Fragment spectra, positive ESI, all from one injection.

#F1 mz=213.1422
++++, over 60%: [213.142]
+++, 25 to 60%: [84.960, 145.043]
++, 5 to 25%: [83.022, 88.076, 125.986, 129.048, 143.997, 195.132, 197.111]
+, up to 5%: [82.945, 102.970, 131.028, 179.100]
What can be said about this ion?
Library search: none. No formula scored well. Precursor loses H2O to 195.132. Retention time: 2.6 min.

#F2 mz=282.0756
++++, over 60%: [282.076 [C16H12NO4+ precursor]]
+++, 25 to 60%: [238.086 [C15H12NO2+ (loss of CO2)]]
++, 5 to 25%: [210.055 [C13H8NO2+ (loss of C3H4O2)], 210.092 [C14H12NO+ (loss of C2O3)]]
+, up to 5%: [78.016, 94.987, 140.926, 182.061 [C12H8NO+], 203.890, 238.061]
What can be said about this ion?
C16H12NO4+; most likely C16H11NO4 as [M+H]+. No structure assigned. Retention time: 2.3 min.

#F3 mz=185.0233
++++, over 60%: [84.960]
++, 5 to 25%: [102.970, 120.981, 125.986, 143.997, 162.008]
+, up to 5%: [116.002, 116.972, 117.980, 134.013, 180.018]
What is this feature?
Likely calcium adduct ion: CaC5H9N2O3+. Retention time: 2.5 min.

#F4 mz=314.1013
++++, over 60%: [238.087 [C15H12NO2+ (loss of C2H4O3)], 282.076 [C16H12NO4+ (loss of CH4O)], 296.092 [C17H14NO4+ (loss of H2O)]]
++, 5 to 25%: [107.011, 110.120, 224.254, 239.041]
Which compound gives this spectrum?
C17H16NO5+; most likely C17H15NO5 as [M+H]+. No structure assigned. Retention time: 2.6 min.

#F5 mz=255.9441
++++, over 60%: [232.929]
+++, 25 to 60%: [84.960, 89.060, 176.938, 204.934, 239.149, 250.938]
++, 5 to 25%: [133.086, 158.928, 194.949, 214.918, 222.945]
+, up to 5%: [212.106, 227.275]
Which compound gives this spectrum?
Likely inorganic or metal-containing ion. Retention time: 2.5 min.

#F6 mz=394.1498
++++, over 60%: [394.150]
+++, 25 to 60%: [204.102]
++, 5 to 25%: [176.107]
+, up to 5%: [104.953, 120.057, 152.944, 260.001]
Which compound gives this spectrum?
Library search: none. Candidate ion formulas, none certain: C19H24NO8+ 0.68. If C19H24NO8+: assigned ions: 204.102 C12H14NO2+, 176.107 C11H14NO+. Retention time: 2.8 min.

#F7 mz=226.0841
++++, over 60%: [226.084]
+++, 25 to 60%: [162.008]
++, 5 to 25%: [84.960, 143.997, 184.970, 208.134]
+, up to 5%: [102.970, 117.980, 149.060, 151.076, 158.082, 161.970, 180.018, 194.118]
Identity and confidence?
Likely calcium adduct ion: CaC5H18N2O5+. Retention time: 2.4 min.

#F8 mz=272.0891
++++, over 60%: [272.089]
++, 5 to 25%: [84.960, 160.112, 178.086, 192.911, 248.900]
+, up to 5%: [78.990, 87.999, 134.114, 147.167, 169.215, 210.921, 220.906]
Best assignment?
Likely inorganic or metal-containing ion. Retention time: 2.3 min.

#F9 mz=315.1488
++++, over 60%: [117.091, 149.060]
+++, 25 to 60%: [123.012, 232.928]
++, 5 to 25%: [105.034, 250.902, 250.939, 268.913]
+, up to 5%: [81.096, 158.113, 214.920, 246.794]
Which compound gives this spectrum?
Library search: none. Candidate ion formulas, none certain: C13H23N4O3S+ 0.36. Retention time: 2.7 min.

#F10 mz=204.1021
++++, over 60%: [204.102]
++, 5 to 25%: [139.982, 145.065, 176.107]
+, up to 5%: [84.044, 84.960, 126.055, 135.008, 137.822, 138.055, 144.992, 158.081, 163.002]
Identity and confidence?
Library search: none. No formula scored well. Precursor loses CO to 176.107. Retention time: 2.5 min.

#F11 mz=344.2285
++++, over 60%: [89.060 [C4H9O2+], 133.086 [C6H13O3+]]
+++, 25 to 60%: [327.202 [C14H31O8+ (loss of NH3)]]
++, 5 to 25%: [177.112 [C8H17O4+]]
+, up to 5%: [283.175]
What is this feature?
Tentatively heptaethylene glycol, OCCOCCOCCOCCOCCOCCOCCO (C14H30O8, [M+NH4]+). Retention time: 2.7 min.
Possible structures for C14H30O8 [M+NH4]+ (probability): heptaethylene glycol, OCCOCCOCCOCCOCCOCCOCCO, p=0.64; none of these, p=0.36

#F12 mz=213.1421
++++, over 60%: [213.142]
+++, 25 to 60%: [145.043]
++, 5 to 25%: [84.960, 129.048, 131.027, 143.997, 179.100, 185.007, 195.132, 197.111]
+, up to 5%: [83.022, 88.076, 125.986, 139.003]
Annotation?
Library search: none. No formula scored well. Precursor loses H2O to 195.132. Retention time: 3.0 min.

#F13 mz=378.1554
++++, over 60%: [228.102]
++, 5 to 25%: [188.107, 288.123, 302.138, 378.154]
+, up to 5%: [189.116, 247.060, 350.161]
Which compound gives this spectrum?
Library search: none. Candidate ion formulas, none certain: C19H24NO7+ 0.67. If C19H24NO7+: peaks explained: 302.138 C17H20NO4+, 288.123 C16H18NO4+, 228.102 C14H14NO2+, 188.107 C12H14NO+. Retention time: 2.8 min.

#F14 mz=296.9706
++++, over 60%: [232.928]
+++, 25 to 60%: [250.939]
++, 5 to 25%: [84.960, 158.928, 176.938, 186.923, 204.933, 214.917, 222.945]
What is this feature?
Likely inorganic or metal-containing ion. Retention time: 2.4 min.

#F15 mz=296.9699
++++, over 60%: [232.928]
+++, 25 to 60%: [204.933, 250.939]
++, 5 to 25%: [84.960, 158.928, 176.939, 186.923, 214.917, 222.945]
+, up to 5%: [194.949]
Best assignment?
Likely inorganic or metal-containing ion. Retention time: 3.0 min.

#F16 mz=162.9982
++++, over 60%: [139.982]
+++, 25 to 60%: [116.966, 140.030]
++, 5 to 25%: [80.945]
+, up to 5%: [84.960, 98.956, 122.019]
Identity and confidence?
Likely inorganic or metal-containing ion. Retention time: 2.8 min.

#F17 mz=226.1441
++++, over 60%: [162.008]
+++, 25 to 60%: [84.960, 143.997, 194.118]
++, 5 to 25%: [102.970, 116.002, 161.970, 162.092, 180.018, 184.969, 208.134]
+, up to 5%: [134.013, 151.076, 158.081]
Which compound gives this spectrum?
Tentative composition C12H20NO3+. Much of the strong signal is not assigned to this ion. Retention time: 3.0 min.

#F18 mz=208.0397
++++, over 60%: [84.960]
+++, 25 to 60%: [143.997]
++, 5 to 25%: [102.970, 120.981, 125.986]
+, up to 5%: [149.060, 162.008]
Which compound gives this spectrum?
Likely calcium adduct ion: CaC7H10N3O2+. Retention time: 2.3 min.

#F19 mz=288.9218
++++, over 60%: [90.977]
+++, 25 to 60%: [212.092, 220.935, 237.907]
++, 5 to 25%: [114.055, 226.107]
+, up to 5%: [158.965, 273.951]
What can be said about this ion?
Likely inorganic or metal-containing ion. Retention time: 2.5 min.

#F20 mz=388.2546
++++, over 60%: [89.060 [C4H9O2+], 133.086 [C6H13O3+]]
+++, 25 to 60%: [371.229 [C16H35O9+ (loss of NH3)]]
++, 5 to 25%: [177.113 [C8H17O4+]]
+, up to 5%: [87.044 [C4H7O2+], 101.865, 112.004, 152.865, 186.158]
Annotation?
Tentatively Octaethylene glycol, OCCOCCOCCOCCOCCOCCOCCOCCO (C16H34O9, [M+NH4]+). Retention time: 2.8 min.
Possible structures for C16H34O9 [M+NH4]+ (probability): Octaethylene glycol, OCCOCCOCCOCCOCCOCCOCCOCCO, p=0.60; none of these, p=0.40

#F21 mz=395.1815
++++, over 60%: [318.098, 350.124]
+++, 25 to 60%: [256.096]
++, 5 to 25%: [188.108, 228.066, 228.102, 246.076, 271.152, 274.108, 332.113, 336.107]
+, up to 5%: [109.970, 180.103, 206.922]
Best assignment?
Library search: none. No formula scored well. Precursor loses C2H7N to 350.124, C3H9N to 336.107. Retention time: 2.7 min.

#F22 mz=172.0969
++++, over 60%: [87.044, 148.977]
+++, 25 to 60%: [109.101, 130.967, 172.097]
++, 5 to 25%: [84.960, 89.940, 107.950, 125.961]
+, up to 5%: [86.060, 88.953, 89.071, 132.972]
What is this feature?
Tentative composition C8H14NO3+. This spectrum alone may not be enough to confirm it. Retention time: 3.1 min.

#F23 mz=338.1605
++++, over 60%: [262.144 [C15H20NO3+ (loss of C2H4O3)]]
++, 5 to 25%: [188.107 [C12H14NO+], 189.115, 216.103 [C13H14NO2+], 234.113 [C13H16NO3+], 248.129 [C14H18NO3+ (loss of C3H6O3)], 294.170 [C16H24NO4+ (loss of CO2)], 338.161 [C17H24NO6+ precursor]]
+, up to 5%: [101.060, 190.123, 220.133, 233.105, 234.149]
What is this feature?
Tentative composition C17H24NO6+. Retention time: 2.7 min.

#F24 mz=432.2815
++++, over 60%: [89.060 [C4H9O2+ from *CCOCCO], 133.086 [C6H13O3+ from *CCOCCOCCO]]
++, 5 to 25%: [177.113 [C8H17O4+ from *CCOCCOCCOCCO], 415.255 [C18H39O10+ (loss of NH3)]]
+, up to 5%: [87.044, 131.070, 208.134, 327.202]
What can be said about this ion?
[M+NH4]+ of C18H38O10, probably Nonaethylene glycol, OCCOCCOCCOCCOCCOCCOCCOCCOCCO. Retention time: 2.9 min.
Possible structures for C18H38O10 [M+NH4]+ (probability): Nonaethylene glycol, OCCOCCOCCOCCOCCOCCOCCOCCOCCO, p=0.88; none of these, p=0.12

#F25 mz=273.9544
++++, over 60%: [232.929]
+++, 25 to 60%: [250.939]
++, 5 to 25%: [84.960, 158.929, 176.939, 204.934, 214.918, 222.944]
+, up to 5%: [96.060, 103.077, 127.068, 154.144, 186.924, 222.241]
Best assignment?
Likely inorganic or metal-containing ion. Retention time: 2.6 min.

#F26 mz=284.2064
++++, over 60%: [239.149 [C10H23O6+ (loss of C2H7N)]]
+++, 25 to 60%: [89.060 [C4H9O2+], 133.086 [C6H13O3+]]
+, up to 5%: [125.105, 151.097, 177.113, 199.251]
Best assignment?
Tentatively 3,6,9,12,15-Pentaoxaheptadecan-1-ol, CCOCCOCCOCCOCCOCCO (C12H26O6, [M+NH4]+). Retention time: 2.4 min.
Possible structures for C12H26O6 [M+NH4]+ (probability): 3,6,9,12,15-Pentaoxaheptadecan-1-ol, CCOCCOCCOCCOCCOCCO, p=0.54; none of these, p=0.46

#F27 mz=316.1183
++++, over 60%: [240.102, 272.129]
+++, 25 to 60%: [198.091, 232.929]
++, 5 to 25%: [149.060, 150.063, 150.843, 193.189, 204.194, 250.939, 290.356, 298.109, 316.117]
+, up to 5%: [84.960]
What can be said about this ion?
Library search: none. Candidate ion formulas, none certain: C17H18NO5+ 0.94. The first would be C17H17NO5 as [M+H]+. If C17H18NO5+: fragment formulas: 298.109 C17H16NO4+, 272.129 C16H18NO3+, 240.102 C15H14NO2+, 198.091 C13H12NO+, 149.060 C9H9O2+. Precursor loses CO2 to 272.129. Retention time: 2.8 min.

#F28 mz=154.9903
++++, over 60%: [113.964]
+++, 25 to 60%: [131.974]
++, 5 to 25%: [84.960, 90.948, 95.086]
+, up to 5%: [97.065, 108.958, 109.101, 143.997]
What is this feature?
Likely iron adduct ion: FeC4H7N2O+. Retention time: 2.8 min.

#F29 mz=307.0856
++++, over 60%: [307.086 [C13H15N4O3S+ precursor]]
+++, 25 to 60%: [204.044 [C6H10N3O3S+]]
++, 5 to 25%: [120.044 [C7H6NO+ from *c1ccc(NC=O)cc1], 123.079 [C6H9N3+•], 124.087 [C6H10N3+ from *Nc1nc(C)cc(C)n1], 136.039 [C7H6NO2+], 148.050 [C7H6N3O+], 184.007 [C7H6NO3S+ from *S(=O)(=O)c1ccc(NC=O)cc1], 241.109 [C13H13N4O+ (loss of H2O2S)]]
+, up to 5%: [93.034 [C6H5O+], 108.045 [C6H6NO+], 122.072 [C6H8N3+ from *Nc1nc(C)cc(C)n1], 138.055 [C7H8NO2+]]
Which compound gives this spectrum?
[M+H]+ of C13H14N4O3S, probably Cc1cc(C)nc(NS(=O)(=O)c2ccc(NC=O)cc2)n1. Retention time: 3.1 min.
Possible structures for C13H14N4O3S [M+H]+ (probability): Cc1cc(C)nc(NS(=O)(=O)c2ccc(NC=O)cc2)n1, p=0.73; none of these, p=0.27

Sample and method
Instrument: Q-Exactive
Study design: Method optimization for dissolved organic matter sampled at a pier, testing concentration approaches. Runs include blanks and pooled quality control samples.
Run type: pooled QC
Study: DOM Scripps Pier - 02162016 - concentration
Tags: dissolved organic matter, metabolomics, non-targted LC-MS/MS
Repository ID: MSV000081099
